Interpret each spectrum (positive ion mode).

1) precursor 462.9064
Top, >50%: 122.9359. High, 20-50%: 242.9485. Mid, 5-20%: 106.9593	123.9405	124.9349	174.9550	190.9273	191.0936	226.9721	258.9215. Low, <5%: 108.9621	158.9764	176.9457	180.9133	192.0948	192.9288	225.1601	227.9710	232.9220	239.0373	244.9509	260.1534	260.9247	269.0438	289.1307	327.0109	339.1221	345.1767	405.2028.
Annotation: Reads as inorganic or metal-containing ion. Estimated probability 0.80. RT = 1.1 min

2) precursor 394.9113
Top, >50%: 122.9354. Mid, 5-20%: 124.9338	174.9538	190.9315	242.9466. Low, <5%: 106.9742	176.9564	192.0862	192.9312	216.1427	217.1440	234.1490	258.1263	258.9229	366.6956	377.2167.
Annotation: Reads as inorganic or metal-containing ion. Estimated probability 0.80. RT = 1.2 min

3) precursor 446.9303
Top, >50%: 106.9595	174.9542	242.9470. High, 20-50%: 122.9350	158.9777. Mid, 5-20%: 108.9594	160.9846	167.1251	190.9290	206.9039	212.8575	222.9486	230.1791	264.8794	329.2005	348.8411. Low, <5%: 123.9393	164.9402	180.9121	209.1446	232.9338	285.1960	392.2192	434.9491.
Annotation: Reads as inorganic or metal-containing ion. Estimated probability 0.80. RT = 1.2 min

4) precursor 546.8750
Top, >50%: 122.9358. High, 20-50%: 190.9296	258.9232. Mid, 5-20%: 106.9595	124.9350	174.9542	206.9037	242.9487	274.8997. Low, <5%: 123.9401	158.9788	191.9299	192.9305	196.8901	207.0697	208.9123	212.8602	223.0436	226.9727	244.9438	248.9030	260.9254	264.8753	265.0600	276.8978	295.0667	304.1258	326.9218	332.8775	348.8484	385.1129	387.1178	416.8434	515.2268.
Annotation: Reads as inorganic or metal-containing ion. Estimated probability 0.80. RT = 1.3 min

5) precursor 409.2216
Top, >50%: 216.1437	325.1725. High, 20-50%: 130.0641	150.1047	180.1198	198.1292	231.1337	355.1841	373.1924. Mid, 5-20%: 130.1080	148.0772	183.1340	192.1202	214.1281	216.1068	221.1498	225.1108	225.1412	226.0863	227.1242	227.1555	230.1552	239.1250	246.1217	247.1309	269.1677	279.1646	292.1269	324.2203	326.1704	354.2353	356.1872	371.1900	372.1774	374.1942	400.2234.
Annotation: Tentative formulas, best first: C21H28F3N4O+ 0.28. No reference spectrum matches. RT = 2.8 min

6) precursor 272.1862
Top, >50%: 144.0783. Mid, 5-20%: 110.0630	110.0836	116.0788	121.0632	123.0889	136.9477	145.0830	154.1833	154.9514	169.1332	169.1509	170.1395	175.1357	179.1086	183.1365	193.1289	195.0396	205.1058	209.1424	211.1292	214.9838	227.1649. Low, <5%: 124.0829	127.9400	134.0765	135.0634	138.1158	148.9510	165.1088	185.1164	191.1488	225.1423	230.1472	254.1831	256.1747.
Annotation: Mass differences fit CH3NO to 227.1649. Tentative formulas, best first: C14H26NO4+ 0.35. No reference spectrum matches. RT = 3.2 min

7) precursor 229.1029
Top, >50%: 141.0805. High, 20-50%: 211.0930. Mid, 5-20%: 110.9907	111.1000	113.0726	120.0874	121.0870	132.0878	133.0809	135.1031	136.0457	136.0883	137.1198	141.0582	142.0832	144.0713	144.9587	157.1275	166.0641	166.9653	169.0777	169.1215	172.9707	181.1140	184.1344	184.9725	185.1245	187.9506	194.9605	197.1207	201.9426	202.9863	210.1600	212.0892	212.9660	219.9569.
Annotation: Mass differences fit H2O to 211.0930. Low-mass fragments fit 113.0726 C5H9N2O+. No confident formula. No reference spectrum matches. RT = 3.6 min

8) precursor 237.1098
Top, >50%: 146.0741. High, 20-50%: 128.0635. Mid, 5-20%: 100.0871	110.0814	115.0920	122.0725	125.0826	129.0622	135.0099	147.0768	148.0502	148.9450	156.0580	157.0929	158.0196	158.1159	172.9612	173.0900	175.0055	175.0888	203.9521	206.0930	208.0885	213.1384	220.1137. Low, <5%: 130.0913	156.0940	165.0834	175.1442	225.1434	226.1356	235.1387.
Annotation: Tentative formulas, best first: C13H17O4+ 0.11. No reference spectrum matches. RT = 3.9 min

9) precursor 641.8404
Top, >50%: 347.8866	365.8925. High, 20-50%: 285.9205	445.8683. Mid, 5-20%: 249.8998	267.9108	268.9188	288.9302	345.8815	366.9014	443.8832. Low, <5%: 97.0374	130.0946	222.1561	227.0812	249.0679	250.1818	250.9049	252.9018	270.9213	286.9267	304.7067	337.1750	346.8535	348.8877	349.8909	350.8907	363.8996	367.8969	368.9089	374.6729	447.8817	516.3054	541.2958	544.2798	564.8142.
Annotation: Reads as inorganic or metal-containing ion. Estimated probability 0.80. RT = 4.2 min

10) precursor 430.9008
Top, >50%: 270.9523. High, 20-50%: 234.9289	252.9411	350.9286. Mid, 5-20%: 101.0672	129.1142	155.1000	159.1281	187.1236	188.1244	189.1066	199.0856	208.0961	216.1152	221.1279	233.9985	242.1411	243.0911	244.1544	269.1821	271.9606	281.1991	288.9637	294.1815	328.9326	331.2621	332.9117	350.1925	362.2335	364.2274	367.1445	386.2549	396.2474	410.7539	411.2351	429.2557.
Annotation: Reads as inorganic or metal-containing ion. This scan alone may not settle the call. Estimated probability 0.60. RT = 4.9 min

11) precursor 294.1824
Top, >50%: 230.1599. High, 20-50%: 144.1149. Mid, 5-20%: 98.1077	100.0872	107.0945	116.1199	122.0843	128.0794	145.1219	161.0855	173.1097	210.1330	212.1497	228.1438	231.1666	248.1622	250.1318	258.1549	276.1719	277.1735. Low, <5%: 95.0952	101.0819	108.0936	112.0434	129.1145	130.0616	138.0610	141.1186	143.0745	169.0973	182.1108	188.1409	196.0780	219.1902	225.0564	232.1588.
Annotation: Mass differences fit H2O to 276.1719. Tentative formulas, best first: C15H24N3O3+ 0.63. Top candidate: [M+H]+ of C15H23N3O3. Assuming C15H24N3O3+: assigned ions: 276.1719 C15H22N3O2+, 169.0973 C8H13N2O2+, 145.1219 C8H17O2+, 130.0616 C4H8N3O2+, 100.0872 C4H10N3+. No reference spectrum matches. RT = 5.2 min

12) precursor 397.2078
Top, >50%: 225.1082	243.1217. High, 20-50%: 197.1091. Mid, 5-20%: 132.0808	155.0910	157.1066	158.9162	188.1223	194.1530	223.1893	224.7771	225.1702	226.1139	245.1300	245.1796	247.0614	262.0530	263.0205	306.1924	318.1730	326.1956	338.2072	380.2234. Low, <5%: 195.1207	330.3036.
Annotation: Best ion formula, uncertain: C23H29N2O4+. This scan alone may not settle the call. Some main peaks are unassigned, so the spectrum may be mixed. RT = 6.6 min

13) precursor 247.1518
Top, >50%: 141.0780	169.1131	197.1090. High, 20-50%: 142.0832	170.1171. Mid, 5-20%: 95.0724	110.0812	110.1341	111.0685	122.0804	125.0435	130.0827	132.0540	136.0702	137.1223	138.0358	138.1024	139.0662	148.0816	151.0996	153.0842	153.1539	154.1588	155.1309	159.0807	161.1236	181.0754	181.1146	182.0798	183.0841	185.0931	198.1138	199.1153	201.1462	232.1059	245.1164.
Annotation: Mass differences fit CH2O2 to 201.1462. Low-mass fragments fit 154.1588 C10H20N+. No confident formula. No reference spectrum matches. RT = 8.5 min

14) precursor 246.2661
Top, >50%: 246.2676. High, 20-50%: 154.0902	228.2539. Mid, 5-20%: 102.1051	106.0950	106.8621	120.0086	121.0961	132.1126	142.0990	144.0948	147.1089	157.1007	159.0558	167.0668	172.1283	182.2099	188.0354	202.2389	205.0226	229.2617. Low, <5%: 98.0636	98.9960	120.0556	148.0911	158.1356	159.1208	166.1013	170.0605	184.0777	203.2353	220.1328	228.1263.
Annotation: Mass differences fit H2O to 228.2539. No confident formula. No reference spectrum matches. RT = 9.3 min

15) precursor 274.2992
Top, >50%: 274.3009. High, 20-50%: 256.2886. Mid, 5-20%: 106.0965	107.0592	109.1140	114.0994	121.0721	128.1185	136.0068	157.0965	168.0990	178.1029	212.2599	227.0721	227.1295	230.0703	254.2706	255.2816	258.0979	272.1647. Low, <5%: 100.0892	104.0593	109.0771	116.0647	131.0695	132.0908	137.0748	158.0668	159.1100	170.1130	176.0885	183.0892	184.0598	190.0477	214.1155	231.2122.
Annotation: Mass differences fit H2O to 256.2886. No confident formula. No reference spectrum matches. RT = 9.6 min

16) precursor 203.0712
Top, >50%: 185.0588 [C12H9O2+]	186.0665. Mid, 5-20%: 97.0226	125.0184	186.0956	187.0688	188.0633	203.0699 [C12H11O3+ precursor]. Low, <5%: 96.0792	102.0613	102.9563	105.0423	109.1065	124.0835	128.9387	139.0640	142.0758	153.0838	156.0992	159.1167	170.1235	171.0413	172.0455	181.0589	184.0485.
Annotation: Best ion formula, uncertain: C12H11O3+. This scan alone may not settle the call. Estimated probability 0.76. RT = 10.1 min

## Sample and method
Source given for the study: Colostethus panamansis
MS platform: maXis
Medium: R2A broth
Setting: dorsal skin
Extract: ethyl acetate
Dataset: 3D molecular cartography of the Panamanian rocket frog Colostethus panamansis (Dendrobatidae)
